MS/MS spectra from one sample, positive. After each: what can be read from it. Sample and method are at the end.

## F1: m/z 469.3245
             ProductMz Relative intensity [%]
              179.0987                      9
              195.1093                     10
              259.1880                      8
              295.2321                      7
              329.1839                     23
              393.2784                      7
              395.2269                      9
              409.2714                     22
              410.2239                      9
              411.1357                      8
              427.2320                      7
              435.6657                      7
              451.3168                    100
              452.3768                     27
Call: Fragment formulas: 451.3168 C28H44NaO3+, 259.1880 C14H27O4+. Best ion formula, uncertain: C28H46NaO4+. Confidence 0.53. Retention 77.7 min.

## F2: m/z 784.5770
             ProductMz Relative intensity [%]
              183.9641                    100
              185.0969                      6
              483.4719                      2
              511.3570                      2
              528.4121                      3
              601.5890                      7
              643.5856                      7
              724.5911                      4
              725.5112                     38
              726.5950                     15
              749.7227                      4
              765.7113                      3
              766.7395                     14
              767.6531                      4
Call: Best ion formula, uncertain: C42H84NNaO8P+. Another ion of the same compound would help confirm this. Confidence 0.60. Retention 77.9 min.

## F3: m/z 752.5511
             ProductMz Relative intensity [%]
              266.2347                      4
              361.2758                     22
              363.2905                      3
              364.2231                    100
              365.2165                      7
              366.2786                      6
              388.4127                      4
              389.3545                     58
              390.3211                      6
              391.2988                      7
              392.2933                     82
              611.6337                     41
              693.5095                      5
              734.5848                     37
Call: Best ion formula, uncertain: C43H79NO7P+. Likely class: Glycerophospholipids. Confidence 0.74. Retention 77.9 min.

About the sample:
Sample origin: Mus musculus
Material: lung
Strain: C57BL/6J
Method: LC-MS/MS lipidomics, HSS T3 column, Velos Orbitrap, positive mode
Dataset: Lipidomics reveals dramatic lipid compositional changes in the maturing postnatal lung
MassIVE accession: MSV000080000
